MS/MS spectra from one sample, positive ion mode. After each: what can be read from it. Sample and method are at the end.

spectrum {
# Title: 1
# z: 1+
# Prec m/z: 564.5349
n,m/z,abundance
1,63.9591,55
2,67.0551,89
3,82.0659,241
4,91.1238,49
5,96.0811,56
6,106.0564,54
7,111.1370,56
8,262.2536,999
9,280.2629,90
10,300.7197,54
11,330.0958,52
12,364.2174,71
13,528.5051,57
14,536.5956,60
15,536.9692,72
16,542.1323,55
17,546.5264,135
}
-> Tentatively the lipid Cer 36:2;O2 (C36H69NO3, [M+H]+). This scan alone may not settle the call. Confidence 0.50. Retention 248 s.
Peak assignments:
67.0551 C5H7+
82.0659 C5H8N+
96.0811 C6H10N+
262.2536 C18H32N+
546.5264 C36H68NO2+

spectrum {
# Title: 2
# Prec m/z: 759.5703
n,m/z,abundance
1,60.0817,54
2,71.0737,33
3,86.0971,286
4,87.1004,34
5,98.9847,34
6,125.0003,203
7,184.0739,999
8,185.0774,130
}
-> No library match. No confident formula. By mass alone: 86.0971 C5H12N+, 60.0817 C3H10N+. Retention 249 s.

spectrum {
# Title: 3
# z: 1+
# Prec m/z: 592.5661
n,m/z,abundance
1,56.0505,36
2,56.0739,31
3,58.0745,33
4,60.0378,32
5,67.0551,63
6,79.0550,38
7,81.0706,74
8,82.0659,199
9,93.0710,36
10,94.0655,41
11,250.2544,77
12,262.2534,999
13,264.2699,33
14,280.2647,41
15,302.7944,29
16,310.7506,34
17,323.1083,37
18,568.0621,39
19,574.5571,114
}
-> Tentatively the lipid Cer 38:2;O2 (C38H73NO3, [M+H]+). Confidence 0.61. Retention 265 s.
Peak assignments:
67.0551 C5H7+
81.0706 C6H9+
82.0659 C5H8N+
94.0655 C6H8N+
250.2544 C17H32N+
262.2534 C18H32N+
280.2647 C18H34NO+
574.5571 C38H72NO2+

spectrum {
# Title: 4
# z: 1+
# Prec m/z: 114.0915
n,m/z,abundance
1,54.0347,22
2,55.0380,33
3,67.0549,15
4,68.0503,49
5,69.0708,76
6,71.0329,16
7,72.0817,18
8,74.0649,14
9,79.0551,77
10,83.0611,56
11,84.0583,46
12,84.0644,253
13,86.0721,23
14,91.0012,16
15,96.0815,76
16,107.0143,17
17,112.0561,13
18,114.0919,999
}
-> The ion is C6H12NO+. Retention 268 s.

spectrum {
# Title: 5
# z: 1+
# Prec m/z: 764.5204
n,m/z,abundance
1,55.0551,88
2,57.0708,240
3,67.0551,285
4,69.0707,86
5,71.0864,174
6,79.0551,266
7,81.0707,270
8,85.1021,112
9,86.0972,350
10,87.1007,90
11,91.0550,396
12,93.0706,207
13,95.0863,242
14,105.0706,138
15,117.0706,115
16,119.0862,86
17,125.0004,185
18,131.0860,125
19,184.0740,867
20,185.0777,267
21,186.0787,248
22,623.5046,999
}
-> Ion formula probably C43H75NO8P+. Class: Glycerophospholipids. Confidence 0.76. Retention 260 s.
Peak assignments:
55.0551 C4H7+
57.0708 C4H9+
67.0551 C5H7+
69.0707 C5H9+
71.0864 C5H11+
79.0551 C6H7+
81.0707 C6H9+
85.1021 C6H13+
86.0972 C5H12N+
91.0550 C7H7+
93.0706 C7H9+
95.0863 C7H11+
105.0706 C8H9+
117.0706 C9H9+
119.0862 C9H11+
125.0004 C2H6O4P+
131.0860 C10H11+
184.0740 C5H15NO4P+

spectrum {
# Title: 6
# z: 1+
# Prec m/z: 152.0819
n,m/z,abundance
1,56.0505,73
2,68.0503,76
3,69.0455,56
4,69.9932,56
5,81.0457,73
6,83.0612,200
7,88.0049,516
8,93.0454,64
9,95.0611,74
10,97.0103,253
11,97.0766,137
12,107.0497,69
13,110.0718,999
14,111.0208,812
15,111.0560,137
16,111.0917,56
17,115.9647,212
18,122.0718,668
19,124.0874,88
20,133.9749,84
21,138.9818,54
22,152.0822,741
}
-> The ion is C7H10N3O+. This scan alone may not settle the call. Confidence 0.97. Retention 272 s.
Peak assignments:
56.0505 C3H6N+
68.0503 C4H6N+
69.0455 C3H5N2+
81.0457 C4H5N2+
83.0612 C4H7N2+
93.0454 C5H5N2+
95.0611 C5H7N2+
97.0766 C5H9N2+
110.0718 C5H8N3+
111.0560 C5H7N2O+
122.0718 C6H8N3+
124.0874 C6H10N3+
152.0822 C7H10N3O+ precursor

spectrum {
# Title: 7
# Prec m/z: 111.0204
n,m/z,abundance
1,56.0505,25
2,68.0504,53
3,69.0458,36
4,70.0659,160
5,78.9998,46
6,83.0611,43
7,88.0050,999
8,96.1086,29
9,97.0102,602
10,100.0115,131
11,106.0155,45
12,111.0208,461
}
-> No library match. No confident formula. Retention 248 s.

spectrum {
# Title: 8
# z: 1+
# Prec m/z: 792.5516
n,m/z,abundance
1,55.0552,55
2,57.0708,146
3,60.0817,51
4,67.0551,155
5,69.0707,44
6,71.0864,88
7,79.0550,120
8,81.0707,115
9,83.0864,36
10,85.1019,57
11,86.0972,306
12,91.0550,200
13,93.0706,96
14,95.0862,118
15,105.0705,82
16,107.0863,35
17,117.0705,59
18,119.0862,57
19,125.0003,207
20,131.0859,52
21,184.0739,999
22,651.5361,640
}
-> Ion formula probably C45H79NO8P+. Class: Glycerophospholipids. Confidence 0.85. Retention 242 s.
Peak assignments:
55.0552 C4H7+
57.0708 C4H9+
60.0817 C3H10N+
67.0551 C5H7+
69.0707 C5H9+
71.0864 C5H11+
79.0550 C6H7+
81.0707 C6H9+
85.1019 C6H13+
86.0972 C5H12N+
91.0550 C7H7+
93.0706 C7H9+
95.0862 C7H11+
105.0705 C8H9+
117.0705 C9H9+
119.0862 C9H11+
125.0003 C2H6O4P+
131.0859 C10H11+
184.0739 C5H15NO4P+

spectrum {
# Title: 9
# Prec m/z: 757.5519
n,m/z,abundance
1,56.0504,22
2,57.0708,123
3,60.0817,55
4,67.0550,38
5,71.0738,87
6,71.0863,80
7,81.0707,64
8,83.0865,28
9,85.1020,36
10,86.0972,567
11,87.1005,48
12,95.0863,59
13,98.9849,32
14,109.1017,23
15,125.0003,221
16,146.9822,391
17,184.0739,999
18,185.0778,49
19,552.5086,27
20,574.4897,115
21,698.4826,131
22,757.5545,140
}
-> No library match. No confident formula. Precursor loses C3H9N to 698.4826. By mass alone: 95.0863 C7H11+, 86.0972 C5H12N+, 81.0707 C6H9+, 71.0863 C5H11+, 60.0817 C3H10N+, 57.0708 C4H9+. Retention 247 s.

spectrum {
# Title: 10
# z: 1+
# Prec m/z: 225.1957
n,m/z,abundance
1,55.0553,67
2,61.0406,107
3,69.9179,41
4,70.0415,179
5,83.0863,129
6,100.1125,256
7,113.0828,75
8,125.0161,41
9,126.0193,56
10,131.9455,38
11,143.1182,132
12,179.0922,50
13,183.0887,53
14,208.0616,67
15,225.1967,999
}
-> Likely Dicyclohexylurea, O=C(NC1CCCCC1)NC1CCCCC1 or a close isomer (C13H24N2O, [M+H]+). Class: Organic carbonic acids and derivatives. Confidence 0.72. Retention 248 s.
Structure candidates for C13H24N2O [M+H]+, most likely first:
Dicyclohexylurea, O=C(NC1CCCCC1)NC1CCCCC1 (0.45)
1-cyclohexyl-3-(cyclopentylmethyl)urea, O=C(NCC1CCCC1)NC1CCCCC1 (0.05)
1-cyclohexyl-3-(3-methylcyclopentyl)urea, CC1CCC(NC(=O)NC2CCCCC2)C1 (0.03)
something else (0.47)
Peak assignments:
55.0553 C4H7+
83.0863 C6H11+
100.1125 C6H14N+
143.1182 C7H15N2O+
225.1967 C13H25N2O+ precursor

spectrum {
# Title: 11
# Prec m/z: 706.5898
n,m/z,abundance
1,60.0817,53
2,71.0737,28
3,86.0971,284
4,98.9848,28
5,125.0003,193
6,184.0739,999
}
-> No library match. Ranked ion formulas (unconfirmed): C43H81NO4P+ (score 0.35, explains 100%). By mass alone: 86.0971 C5H12N+, 60.0817 C3H10N+. Retention 231 s.

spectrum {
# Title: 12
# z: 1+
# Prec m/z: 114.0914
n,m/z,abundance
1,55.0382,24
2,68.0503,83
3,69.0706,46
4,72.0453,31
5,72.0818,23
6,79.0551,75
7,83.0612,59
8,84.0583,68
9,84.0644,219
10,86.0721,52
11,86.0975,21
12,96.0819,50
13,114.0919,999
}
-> The ion is C6H12NO+. Confidence 1.00. Retention 239 s.
Peak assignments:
68.0503 C4H6N+
69.0706 C5H9+
72.0453 C3H6NO+
72.0818 C4H10N+
79.0551 C6H7+
86.0975 C5H12N+
96.0819 C6H10N+
114.0919 C6H12NO+ precursor

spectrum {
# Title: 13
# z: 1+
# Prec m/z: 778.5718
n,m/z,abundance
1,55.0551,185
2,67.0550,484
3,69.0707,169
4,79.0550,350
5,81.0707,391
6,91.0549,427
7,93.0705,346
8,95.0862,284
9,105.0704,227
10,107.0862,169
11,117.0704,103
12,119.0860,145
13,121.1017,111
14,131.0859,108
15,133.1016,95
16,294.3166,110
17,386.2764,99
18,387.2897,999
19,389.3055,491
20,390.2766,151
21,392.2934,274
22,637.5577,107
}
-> The ion is C45H81NO7P+. Class: Glycerophospholipids. Confidence 1.00. Retention 268 s.
Peak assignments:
55.0551 C4H7+
67.0550 C5H7+
69.0707 C5H9+
79.0550 C6H7+
81.0707 C6H9+
91.0549 C7H7+
93.0705 C7H9+
95.0862 C7H11+
105.0704 C8H9+
107.0862 C8H11+
117.0704 C9H9+
119.0860 C9H11+
121.1017 C9H13+
131.0859 C10H11+
133.1016 C10H13+
294.3166 C20H40N+
389.3055 C25H41O3+
392.2934 C20H43NO4P+

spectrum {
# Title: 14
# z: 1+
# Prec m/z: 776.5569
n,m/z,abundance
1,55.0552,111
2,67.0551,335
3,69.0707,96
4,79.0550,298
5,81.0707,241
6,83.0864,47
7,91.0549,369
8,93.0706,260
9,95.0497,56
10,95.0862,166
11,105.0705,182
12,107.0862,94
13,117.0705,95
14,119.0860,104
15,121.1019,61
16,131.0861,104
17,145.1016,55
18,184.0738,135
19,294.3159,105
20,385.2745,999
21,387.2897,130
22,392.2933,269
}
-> Ion formula probably C45H79NO7P+. Class: Glycerophospholipids. Confidence 0.85. Retention 256 s.
Peak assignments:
55.0552 C4H7+
67.0551 C5H7+
69.0707 C5H9+
79.0550 C6H7+
81.0707 C6H9+
83.0864 C6H11+
91.0549 C7H7+
93.0706 C7H9+
95.0497 C6H7O+
95.0862 C7H11+
105.0705 C8H9+
107.0862 C8H11+
117.0705 C9H9+
119.0860 C9H11+
121.1019 C9H13+
131.0861 C10H11+
145.1016 C11H13+
184.0738 C5H15NO4P+
294.3159 C20H40N+
392.2933 C20H43NO4P+

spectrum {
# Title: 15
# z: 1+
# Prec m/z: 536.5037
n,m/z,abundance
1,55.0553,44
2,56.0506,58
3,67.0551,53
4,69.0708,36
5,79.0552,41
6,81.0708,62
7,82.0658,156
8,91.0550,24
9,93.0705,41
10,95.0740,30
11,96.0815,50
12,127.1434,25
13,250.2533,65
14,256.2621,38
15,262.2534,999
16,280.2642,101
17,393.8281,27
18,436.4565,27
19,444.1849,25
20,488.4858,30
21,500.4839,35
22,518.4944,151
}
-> Tentatively the lipid Cer 34:2;O2 (C34H65NO3, [M+H]+). Confidence 0.51. Retention 235 s.
Peak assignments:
55.0553 C4H7+
56.0506 C3H6N+
67.0551 C5H7+
79.0552 C6H7+
81.0708 C6H9+
82.0658 C5H8N+
93.0705 C7H9+
96.0815 C6H10N+
250.2533 C17H32N+
262.2534 C18H32N+
280.2642 C18H34NO+
518.4944 C34H64NO2+

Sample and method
Species: Mus musculus
Acquired on: Q Exactive Plus
Method: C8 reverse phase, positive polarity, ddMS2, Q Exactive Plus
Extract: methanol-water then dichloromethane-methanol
Material: lung tissue
Latitude and longitude as deposited: 35.19 N, 97.44 W
Health: influenza
Treatment: influenza A virus infection
Dataset: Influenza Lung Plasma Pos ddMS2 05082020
